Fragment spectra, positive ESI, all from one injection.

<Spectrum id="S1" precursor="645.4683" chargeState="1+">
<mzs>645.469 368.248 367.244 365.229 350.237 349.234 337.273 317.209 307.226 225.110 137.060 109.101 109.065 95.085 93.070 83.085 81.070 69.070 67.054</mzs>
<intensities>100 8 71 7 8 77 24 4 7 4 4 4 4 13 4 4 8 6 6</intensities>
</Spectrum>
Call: Tentative composition C37H66NaO7+. A better scan would help confirm this. Observed at 9.1 min.
Structure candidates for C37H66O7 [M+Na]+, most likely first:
- Bullatacin, CCCCCCCCCCC(O)C1CCC(C2CCC(C(O)CCCCCCCCCCC(O)CC3=CC(C)OC3=O)O2)O1 8%
- Bullatacinone, CCCCCCCCCCC(O)C1CCC(C2CCC(C(O)CCCCCCCCCCC3CC(CC(C)=O)C(=O)O3)O2)O1 5%
- Squamocin, CCCCCCC(O)CCCC(O)C1CCC(C2CCC(C(O)CCCCCCCCCCCCC3=CC(C)OC3=O)O2)O1 3%
- not listed 84%
Fragment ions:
- 67.054 C5H7+
- 69.070 C5H9+
- 81.070 C6H9+
- 83.085 C6H11+
- 93.070 C7H9+
- 95.085 C7H11+
- 109.065 C7H9O+
- 109.101 C8H13+
- 137.060 C8H9O2+
- 225.110 C10H18NaO4+
- 307.226 C19H31O3+
- 317.209 C18H30NaO3+
- 337.273 C21H37O3+
- 349.234 C19H34NaO4+
- 365.229 C19H34NaO5+
- 367.244 C19H36NaO5+
- 645.469 C37H66NaO7+ (precursor)

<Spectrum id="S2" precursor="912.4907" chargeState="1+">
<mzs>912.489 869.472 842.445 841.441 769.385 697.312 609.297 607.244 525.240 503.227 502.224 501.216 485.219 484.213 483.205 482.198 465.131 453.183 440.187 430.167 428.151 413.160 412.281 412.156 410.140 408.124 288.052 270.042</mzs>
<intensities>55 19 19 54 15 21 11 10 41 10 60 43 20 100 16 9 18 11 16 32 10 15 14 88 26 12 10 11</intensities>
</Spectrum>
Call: Unassigned. Observed at 8.9 min.

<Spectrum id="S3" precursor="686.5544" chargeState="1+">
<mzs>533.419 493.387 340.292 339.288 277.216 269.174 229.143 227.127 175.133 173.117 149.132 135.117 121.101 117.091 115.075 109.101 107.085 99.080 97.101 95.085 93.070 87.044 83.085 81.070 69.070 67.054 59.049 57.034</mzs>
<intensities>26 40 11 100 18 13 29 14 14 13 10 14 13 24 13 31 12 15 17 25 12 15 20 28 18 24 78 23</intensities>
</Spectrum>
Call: Tentative composition C39H76NO8+. Observed at 9.0 min.
Fragment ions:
- 57.034 C3H5O+
- 59.049 C3H7O+
- 67.054 C5H7+
- 69.070 C5H9+
- 81.070 C6H9+
- 83.085 C6H11+
- 87.044 C4H7O2+
- 93.070 C7H9+
- 95.085 C7H11+
- 97.101 C7H13+
- 99.080 C6H11O+
- 107.085 C8H11+
- 109.101 C8H13+
- 115.075 C6H11O2+
- 117.091 C6H13O2+
- 135.117 C10H15+
- 149.132 C11H17+
- 173.117 C9H17O3+
- 175.133 C9H19O3+
- 227.127 C12H19O4+
- 229.143 C12H21O4+
- 269.174 C15H25O4+
- 277.216 C18H29O2+
- 339.288 C21H39O3+

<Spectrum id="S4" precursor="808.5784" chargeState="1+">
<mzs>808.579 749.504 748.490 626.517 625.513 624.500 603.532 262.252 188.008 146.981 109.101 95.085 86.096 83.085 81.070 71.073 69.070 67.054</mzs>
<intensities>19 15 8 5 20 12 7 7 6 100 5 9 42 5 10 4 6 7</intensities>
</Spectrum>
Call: C44H84NNaO8P+; most likely C44H84NO8P as [M+Na]+. No structure assigned. Class: Glycerophospholipids. Observed at 9.1 min.
Fragment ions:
- 67.054 C5H7+
- 69.070 C5H9+
- 81.070 C6H9+
- 83.085 C6H11+
- 86.096 C5H12N+
- 95.085 C7H11+
- 109.101 C8H13+
- 146.981 C2H5NaO4P+
- 188.008 C4H8NNaO4P+
- 262.252 C18H32N+
- 808.579 C44H84NNaO8P+ (precursor)

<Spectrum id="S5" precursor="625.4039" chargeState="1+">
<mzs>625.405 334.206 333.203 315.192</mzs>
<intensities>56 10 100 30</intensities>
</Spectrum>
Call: No annotation. Observed at 9.0 min.

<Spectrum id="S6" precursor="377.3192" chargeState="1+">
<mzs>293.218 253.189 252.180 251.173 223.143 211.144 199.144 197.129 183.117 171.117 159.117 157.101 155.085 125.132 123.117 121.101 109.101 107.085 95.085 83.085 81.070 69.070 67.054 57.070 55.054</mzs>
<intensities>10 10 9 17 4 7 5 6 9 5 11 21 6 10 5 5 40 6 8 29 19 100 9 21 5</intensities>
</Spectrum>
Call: C28H41+; most likely C28H44O2 as [M+H-2H2O]+. No structure assigned. Class: Steroids and steroid derivatives. Observed at 9.0 min.
Structure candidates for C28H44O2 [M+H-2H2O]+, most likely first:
- 5,6-Epoxyergosterol, CC(C)C(C)C=CC(C)C1CCC2C3=CC4OC45CC(O)CCC5(C)C3CCC21C 20%
- CC(C)C(C)C=CC(C)C1CCC2C3=CCC4(O)CC(O)CCC4(C)C3=CCC21C (in silico) 4%
- CC(C)C(C)C=CC(C)C1CCC2C3=CC(O)C4=CC(O)CCC4(C)C3CCC21C (in silico) 4%
- not listed 72%
Fragment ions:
- 55.054 C4H7+
- 57.070 C4H9+
- 67.054 C5H7+
- 69.070 C5H9+
- 81.070 C6H9+
- 83.085 C6H11+
- 95.085 C7H11+
- 107.085 C8H11+
- 109.101 C8H13+
- 123.117 C9H15+
- 125.132 C9H17+
- 155.085 C12H11+
- 157.101 C12H13+
- 159.117 C12H15+
- 171.117 C13H15+
- 183.117 C14H15+

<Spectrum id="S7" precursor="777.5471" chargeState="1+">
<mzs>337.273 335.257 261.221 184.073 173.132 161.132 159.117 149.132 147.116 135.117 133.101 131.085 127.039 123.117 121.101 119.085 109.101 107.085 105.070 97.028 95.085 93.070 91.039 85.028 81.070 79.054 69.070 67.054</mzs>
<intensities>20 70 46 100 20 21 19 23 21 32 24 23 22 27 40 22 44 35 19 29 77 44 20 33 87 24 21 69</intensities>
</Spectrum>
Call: By mass alone: 173.132 C13H17+, 161.132 C12H17+, 159.117 C12H15+, 149.132 C11H17+, 147.116 C11H15+, 135.117 C10H15+, 133.101 C10H13+, 131.085 C10H11+, 127.039 C6H7O3+, 123.117 C9H15+, 119.085 C9H11+, 109.101 C8H13+, 107.085 C8H11+, 105.070 C8H9+, 97.028 C5H5O2+, 95.085 C7H11+, 93.070 C7H9+, 91.039 C3H7O3+, 85.028 C4H5O2+, 81.070 C6H9+, 79.054 C6H7+, 69.070 C5H9+, 67.054 C5H7+. Observed at 9.0 min.

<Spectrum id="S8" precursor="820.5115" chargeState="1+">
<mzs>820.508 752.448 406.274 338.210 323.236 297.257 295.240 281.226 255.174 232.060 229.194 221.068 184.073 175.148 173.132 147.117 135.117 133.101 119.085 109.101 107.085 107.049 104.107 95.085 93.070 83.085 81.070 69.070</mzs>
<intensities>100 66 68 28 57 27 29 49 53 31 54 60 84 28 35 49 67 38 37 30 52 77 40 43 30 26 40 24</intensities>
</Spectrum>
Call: Losses from the precursor: C5H8 to 752.448. By mass alone: 173.132 C13H17+, 147.117 C11H15+, 135.117 C10H15+, 133.101 C10H13+, 119.085 C9H11+, 109.101 C8H13+, 107.085 C8H11+, 107.049 C7H7O+, 104.107 C5H14NO+, 95.085 C7H11+, 93.070 C7H9+, 83.085 C6H11+, 81.070 C6H9+, 69.070 C5H9+. Possible markers: 104.107 (choline). Observed at 9.0 min.

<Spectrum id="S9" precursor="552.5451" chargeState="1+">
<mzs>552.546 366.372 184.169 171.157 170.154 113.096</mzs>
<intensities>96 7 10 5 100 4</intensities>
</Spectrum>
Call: C34H70N3O2+; most likely C34H69N3O2 as [M+H]+. No structure assigned. Class: Fatty Acyls. Observed at 9.0 min.
Structure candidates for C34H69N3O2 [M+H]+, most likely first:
- CCCCCCCCCCCCCCCCCCCC(=O)NCCCCNCCCNC(=O)CCCCCC (in silico) 12%
- not listed 88%
Fragment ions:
- 113.096 C7H13O+
- 170.154 C10H20NO+
- 184.169 C11H22NO+
- 366.372 C24H48NO+
- 552.546 C34H70N3O2+ (precursor)

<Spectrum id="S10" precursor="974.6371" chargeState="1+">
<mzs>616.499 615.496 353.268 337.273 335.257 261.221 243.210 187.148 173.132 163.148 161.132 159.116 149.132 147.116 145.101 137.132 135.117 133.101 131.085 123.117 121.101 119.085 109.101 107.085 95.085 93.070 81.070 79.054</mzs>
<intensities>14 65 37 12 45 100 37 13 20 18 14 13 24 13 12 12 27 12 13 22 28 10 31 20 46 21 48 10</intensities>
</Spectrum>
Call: By mass alone: 173.132 C13H17+, 163.148 C12H19+, 161.132 C12H17+, 159.116 C12H15+, 149.132 C11H17+, 147.116 C11H15+, 145.101 C11H13+, 137.132 C10H17+, 135.117 C10H15+, 133.101 C10H13+, 131.085 C10H11+, 123.117 C9H15+, 119.085 C9H11+, 109.101 C8H13+, 107.085 C8H11+, 95.085 C7H11+, 93.070 C7H9+, 81.070 C6H9+, 79.054 C6H7+. Observed at 9.0 min.

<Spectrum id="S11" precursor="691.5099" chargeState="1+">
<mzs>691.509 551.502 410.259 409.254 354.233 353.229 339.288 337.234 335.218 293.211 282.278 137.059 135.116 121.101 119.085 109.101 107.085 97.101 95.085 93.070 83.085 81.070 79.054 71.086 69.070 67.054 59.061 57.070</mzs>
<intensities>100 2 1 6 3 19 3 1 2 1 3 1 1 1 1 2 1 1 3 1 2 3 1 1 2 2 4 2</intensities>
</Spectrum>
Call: Tentative formulas, best first: C37H67N6O6+ (100% of fragment height). By mass alone: 137.059 C8H9O2+, 135.116 C10H15+, 119.085 C9H11+, 109.101 C8H13+, 107.085 C8H11+, 97.101 C7H13+, 95.085 C7H11+, 93.070 C7H9+, 83.085 C6H11+, 81.070 C6H9+, 71.086 C5H11+, 69.070 C5H9+, 67.054 C5H7+, 59.061 C2H7N2+, 57.070 C4H9+. Observed at 9.0 min.

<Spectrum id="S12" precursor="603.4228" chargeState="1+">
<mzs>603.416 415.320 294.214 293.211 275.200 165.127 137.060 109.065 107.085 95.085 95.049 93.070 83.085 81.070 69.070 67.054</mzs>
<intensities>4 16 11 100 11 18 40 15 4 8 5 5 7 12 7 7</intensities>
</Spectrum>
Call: Tentative composition C36H59O7+. Observed at 8.9 min.
Fragment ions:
- 67.054 C5H7+
- 69.070 C5H9+
- 81.070 C6H9+
- 83.085 C6H11+
- 93.070 C7H9+
- 95.049 C6H7O+
- 95.085 C7H11+
- 107.085 C8H11+
- 109.065 C7H9O+
- 137.060 C8H9O2+
- 165.127 C11H17O+
- 275.200 C18H27O2+
- 293.211 C18H29O3+
- 415.320 C27H43O3+

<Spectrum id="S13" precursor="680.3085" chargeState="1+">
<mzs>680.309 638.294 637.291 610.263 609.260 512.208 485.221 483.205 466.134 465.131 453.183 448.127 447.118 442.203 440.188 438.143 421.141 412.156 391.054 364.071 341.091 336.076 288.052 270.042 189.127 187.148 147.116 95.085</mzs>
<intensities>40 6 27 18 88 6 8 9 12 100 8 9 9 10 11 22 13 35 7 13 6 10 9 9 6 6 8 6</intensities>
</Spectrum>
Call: By mass alone: 147.116 C11H15+, 95.085 C7H11+. Observed at 9.0 min.

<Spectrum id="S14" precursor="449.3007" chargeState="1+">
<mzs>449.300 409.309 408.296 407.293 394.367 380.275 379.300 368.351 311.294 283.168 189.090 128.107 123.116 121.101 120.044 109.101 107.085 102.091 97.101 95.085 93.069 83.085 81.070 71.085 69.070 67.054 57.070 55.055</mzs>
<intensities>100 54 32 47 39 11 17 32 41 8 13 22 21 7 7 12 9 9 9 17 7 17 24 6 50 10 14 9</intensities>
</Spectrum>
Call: Tentative composition C28H42NaO3+. Another ion of the same compound would help confirm this. Observed at 8.9 min.
Fragment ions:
- 55.055 C4H7+
- 57.070 C4H9+
- 67.054 C5H7+
- 69.070 C5H9+
- 71.085 C5H11+
- 81.070 C6H9+
- 83.085 C6H11+
- 93.069 C7H9+
- 95.085 C7H11+
- 97.101 C7H13+
- 107.085 C8H11+
- 109.101 C8H13+
- 123.116 C9H15+
- 189.090 C12H13O2+
- 311.294 C20H39O2+
- 407.293 C28H39O2+
- 409.309 C28H41O2+
- 449.300 C28H42NaO3+ (precursor)

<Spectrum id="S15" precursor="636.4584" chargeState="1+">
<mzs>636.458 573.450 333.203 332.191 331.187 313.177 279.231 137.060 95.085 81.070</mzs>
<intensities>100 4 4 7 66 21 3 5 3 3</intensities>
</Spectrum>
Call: By mass alone: 137.060 C8H9O2+, 95.085 C7H11+, 81.070 C6H9+. Observed at 9.0 min.

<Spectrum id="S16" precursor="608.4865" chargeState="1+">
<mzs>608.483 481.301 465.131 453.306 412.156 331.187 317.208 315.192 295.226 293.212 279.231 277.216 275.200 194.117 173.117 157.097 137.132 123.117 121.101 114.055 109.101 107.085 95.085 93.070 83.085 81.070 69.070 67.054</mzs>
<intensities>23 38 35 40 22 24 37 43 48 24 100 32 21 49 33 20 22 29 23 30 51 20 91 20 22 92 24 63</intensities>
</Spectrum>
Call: Tentative composition C36H66NO6+. Another ion of the same compound would help confirm this. Observed at 9.1 min.
Fragment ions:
- 67.054 C5H7+
- 69.070 C5H9+
- 81.070 C6H9+
- 83.085 C6H11+
- 93.070 C7H9+
- 95.085 C7H11+
- 107.085 C8H11+
- 109.101 C8H13+
- 123.117 C9H15+
- 137.132 C10H17+
- 173.117 C9H17O3+
- 194.117 C11H16NO2+
- 275.200 C18H27O2+
- 277.216 C18H29O2+
- 279.231 C18H31O2+
- 295.226 C18H31O3+
- 453.306 C25H43NO6+•
- 608.483 C36H66NO6+ (precursor)

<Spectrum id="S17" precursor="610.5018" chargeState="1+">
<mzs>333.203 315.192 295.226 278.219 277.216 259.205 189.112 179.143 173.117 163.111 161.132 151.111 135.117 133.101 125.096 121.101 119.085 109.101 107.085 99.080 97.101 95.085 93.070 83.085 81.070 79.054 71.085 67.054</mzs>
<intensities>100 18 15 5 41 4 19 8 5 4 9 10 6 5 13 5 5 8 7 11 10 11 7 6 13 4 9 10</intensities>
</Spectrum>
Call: Tentative composition C36H68NO6+. Another ion of the same compound would help confirm this. Observed at 8.9 min.
Fragment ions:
- 67.054 C5H7+
- 71.085 C5H11+
- 79.054 C6H7+
- 81.070 C6H9+
- 83.085 C6H11+
- 93.070 C7H9+
- 95.085 C7H11+
- 97.101 C7H13+
- 99.080 C6H11O+
- 107.085 C8H11+
- 109.101 C8H13+
- 119.085 C9H11+
- 125.096 C8H13O+
- 133.101 C10H13+
- 135.117 C10H15+
- 151.111 C10H15O+
- 161.132 C12H17+
- 163.111 C11H15O+
- 173.117 C9H17O3+
- 179.143 C12H19O+
- 189.112 C9H17O4+
- 259.205 C18H27O+
- 277.216 C18H29O2+
- 295.226 C18H31O3+

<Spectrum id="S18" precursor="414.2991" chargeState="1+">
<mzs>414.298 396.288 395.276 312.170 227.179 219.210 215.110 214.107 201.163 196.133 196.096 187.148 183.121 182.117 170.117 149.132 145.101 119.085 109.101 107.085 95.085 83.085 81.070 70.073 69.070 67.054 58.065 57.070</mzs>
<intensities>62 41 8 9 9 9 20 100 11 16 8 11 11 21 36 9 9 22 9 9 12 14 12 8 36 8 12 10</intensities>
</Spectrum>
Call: C26H40NO3+; most likely C26H39NO3 as [M+H]+. No structure assigned. Observed at 8.9 min.
Structure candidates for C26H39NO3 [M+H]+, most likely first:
- CC=C(C)C1C=CC2CC(C)CC(C)C2C1C(O)=C1C(=O)C(C(C)CC)N(C)C1=O 28%
- Trichobotrysin E, CC=C(C)C1C(C)=CC2CCCC(C)C2C1C(O)=C1C(=O)C(C(C)CC)N(C)C1=O 17%
- not listed 55%
Fragment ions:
- 57.070 C4H9+
- 58.065 C3H8N+
- 67.054 C5H7+
- 69.070 C5H9+
- 81.070 C6H9+
- 83.085 C6H11+
- 95.085 C7H11+
- 107.085 C8H11+
- 109.101 C8H13+
- 119.085 C9H11+
- 145.101 C11H13+
- 149.132 C11H17+
- 170.117 C9H16NO2+
- 182.117 C10H16NO2+
- 187.148 C14H19+
- 196.096 C10H14NO3+
- 196.133 C11H18NO2+
- 201.163 C15H21+
- 219.210 C16H27+
- 227.179 C17H23+
- 396.288 C26H38NO2+
- 414.298 C26H40NO3+ (precursor)

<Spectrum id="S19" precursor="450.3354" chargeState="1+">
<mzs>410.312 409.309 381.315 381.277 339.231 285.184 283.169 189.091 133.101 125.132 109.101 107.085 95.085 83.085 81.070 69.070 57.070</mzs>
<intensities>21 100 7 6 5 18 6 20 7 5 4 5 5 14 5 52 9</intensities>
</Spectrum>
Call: Tentative composition C30H44NO2+. Another ion of the same compound would help confirm this. Observed at 9.0 min.
Fragment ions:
- 57.070 C4H9+
- 69.070 C5H9+
- 81.070 C6H9+
- 83.085 C6H11+
- 95.085 C7H11+
- 107.085 C8H11+
- 109.101 C8H13+
- 125.132 C9H17+
- 133.101 C10H13+
- 189.091 C12H13O2+
- 283.169 C19H23O2+
- 285.184 C19H25O2+
- 339.231 C23H31O2+
- 381.277 C26H37O2+
- 381.315 C27H41O+
- 409.309 C28H41O2+

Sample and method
Source: Alternaria
Acquired on: Q Exactive
This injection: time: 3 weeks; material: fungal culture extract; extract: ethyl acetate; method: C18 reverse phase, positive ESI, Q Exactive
Data set: Chemical and Genetic Fungal Diversity
Keywords: LCMS, ALTERNARIA
Accession: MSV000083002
